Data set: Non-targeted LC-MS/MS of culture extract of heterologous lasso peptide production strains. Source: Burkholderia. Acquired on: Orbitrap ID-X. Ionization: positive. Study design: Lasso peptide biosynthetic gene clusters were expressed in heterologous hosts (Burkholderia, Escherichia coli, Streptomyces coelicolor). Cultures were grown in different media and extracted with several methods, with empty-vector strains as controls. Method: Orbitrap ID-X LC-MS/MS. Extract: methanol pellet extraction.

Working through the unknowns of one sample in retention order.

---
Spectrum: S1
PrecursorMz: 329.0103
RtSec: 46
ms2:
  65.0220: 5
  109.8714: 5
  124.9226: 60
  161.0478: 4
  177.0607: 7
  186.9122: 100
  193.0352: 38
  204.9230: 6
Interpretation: Reads as inorganic or metal-containing ion. Estimated probability 0.65.

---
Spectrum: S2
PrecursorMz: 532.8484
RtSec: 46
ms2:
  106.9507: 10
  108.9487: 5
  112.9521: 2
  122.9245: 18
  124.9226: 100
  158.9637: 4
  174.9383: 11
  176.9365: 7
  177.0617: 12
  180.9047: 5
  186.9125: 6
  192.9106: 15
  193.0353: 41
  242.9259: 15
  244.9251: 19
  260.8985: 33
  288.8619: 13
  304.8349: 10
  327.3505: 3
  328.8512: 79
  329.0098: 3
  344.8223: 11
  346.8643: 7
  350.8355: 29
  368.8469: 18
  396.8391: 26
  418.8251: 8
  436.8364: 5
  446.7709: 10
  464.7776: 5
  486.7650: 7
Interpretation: Reads as inorganic or metal-containing ion. Estimated probability 0.65.

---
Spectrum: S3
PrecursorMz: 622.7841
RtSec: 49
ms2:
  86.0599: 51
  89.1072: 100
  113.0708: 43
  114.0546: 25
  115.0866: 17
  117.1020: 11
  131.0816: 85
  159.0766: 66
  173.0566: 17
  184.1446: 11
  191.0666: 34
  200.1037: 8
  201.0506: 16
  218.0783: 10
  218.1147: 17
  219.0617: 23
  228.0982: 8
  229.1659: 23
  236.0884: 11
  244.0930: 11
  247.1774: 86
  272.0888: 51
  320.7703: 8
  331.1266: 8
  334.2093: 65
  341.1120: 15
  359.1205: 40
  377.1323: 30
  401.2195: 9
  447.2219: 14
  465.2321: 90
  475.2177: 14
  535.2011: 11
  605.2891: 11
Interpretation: Fragments with one fitting formula: 159.0766 C6H11N2O3+, 131.0816 C5H11N2O2+, 117.1020 C5H13N2O+, 115.0866 C5H11N2O+, 114.0546 C5H8NO2+, 113.0708 C5H9N2O+, 89.1072 C4H13N2+, 86.0599 C4H8NO+.

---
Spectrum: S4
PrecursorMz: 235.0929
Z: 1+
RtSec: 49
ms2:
  56.0493: 4
  60.0442: 100  # C2H6NO+
  84.0442: 94  # C4H6NO+
  88.0391: 23  # C3H6NO2+
  98.0598: 4  # C5H8NO+
  106.0497: 52  # C3H8NO3+
  118.0861: 17  # C5H12NO2+
  126.0549: 8  # C6H8NO2+
  130.0498: 17  # C5H8NO3+
  171.0766: 2
  172.0607: 9  # C7H10NO4+ (loss of CH5NO2)
Interpretation: Tentatively H-glu-ser-oh, NC(CCC(=O)O)C(=O)NC(CO)C(=O)O or a related isomer (C8H14N2O6, [M+H]+). Likely class: Carboxylic acids and derivatives. Estimated probability 0.67.
Candidates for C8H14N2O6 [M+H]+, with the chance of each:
67% H-glu-ser-oh, NC(CCC(=O)O)C(=O)NC(CO)C(=O)O
3% NC(CCC(=O)NC(CO)C(=O)O)C(=O)O
30% not listed

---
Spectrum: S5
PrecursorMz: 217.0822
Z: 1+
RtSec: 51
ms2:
  56.0498: 14  # C3H6N+
  59.0494: 5  # C3H7O+
  60.0447: 11  # C2H6NO+
  60.0559: 10
  68.0497: 3
  70.0290: 4  # C3H4NO+
  70.0654: 100  # C4H8N+
  71.0495: 16  # C4H7O+
  72.0811: 28  # C4H10N+
  74.0241: 5  # C2H4NO2+
  84.0448: 21  # C4H6NO+
  84.0811: 13  # C5H10N+
  86.0606: 9  # C4H8NO+
  88.0398: 21  # C3H6NO2+
  88.0760: 7  # C4H10NO+
  96.0450: 5  # C5H6NO+
  97.0765: 5  # C5H9N2+
  98.0602: 5  # C5H8NO+
  108.0451: 4
  112.0878: 4
  114.0919: 6  # C6H12NO+
  115.0873: 15  # C5H11N2O+
  116.0714: 17  # C5H10NO2+
  125.0717: 20  # C6H9N2O+ (loss of C2H4O4)
  126.0561: 4
  130.0507: 6  # C5H8NO3+ (loss of C3H5NO2)
  130.0982: 4
  138.0918: 6
  154.0502: 3
  157.0983: 10
  158.0822: 21
  158.0904: 5
  158.0950: 6
  171.0778: 21
  175.1199: 7
  217.0829: 4  # precursor
Interpretation: C8H13N2O5+; most likely C8H12N2O5 as [M+H]+. No structure assigned. Likely class: Carboxylic acids and derivatives. Estimated probability 0.85.

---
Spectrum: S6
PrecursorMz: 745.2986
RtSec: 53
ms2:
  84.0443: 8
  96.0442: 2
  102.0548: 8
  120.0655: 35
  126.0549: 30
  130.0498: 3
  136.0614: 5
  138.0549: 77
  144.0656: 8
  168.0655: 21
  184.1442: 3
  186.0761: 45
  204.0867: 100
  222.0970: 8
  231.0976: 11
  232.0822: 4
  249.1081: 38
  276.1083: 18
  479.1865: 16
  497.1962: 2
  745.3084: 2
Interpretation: Fragments with one fitting formula: 168.0655 C8H10NO3+, 144.0656 C6H10NO3+, 138.0549 C7H8NO2+, 126.0549 C6H8NO2+, 120.0655 C4H10NO3+, 102.0548 C4H8NO2+, 84.0443 C4H6NO+.

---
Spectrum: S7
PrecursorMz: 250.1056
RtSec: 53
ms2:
  56.0494: 54  # C3H6N+
  57.0333: 4
  57.0464: 3
  57.0527: 23
  74.0599: 100  # C3H8NO+
  75.0633: 50
  84.0442: 88  # C4H6NO+
  85.0476: 64
  102.0548: 46  # C4H8NO2+
  103.0583: 34
  113.0789: 3
  120.0654: 44  # C4H10NO3+
  121.0688: 32
  130.0499: 11  # C5H8NO3+
  131.0532: 10
  136.0618: 2
  140.0707: 3
  141.0740: 8
  186.0953: 3
  187.0798: 6
  232.1008: 3
  233.0856: 3
Interpretation: Tentative composition C11H17NNaO4+. Another ion of the same compound would help confirm this. Estimated probability 0.85.

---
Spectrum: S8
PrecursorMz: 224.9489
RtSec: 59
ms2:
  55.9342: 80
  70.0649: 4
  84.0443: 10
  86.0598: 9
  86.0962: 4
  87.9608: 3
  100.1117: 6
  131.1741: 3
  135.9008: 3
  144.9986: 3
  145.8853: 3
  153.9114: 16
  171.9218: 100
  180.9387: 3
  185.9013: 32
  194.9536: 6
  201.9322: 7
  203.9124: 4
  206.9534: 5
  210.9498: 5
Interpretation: Reads as inorganic or metal-containing ion. Estimated probability 0.80.
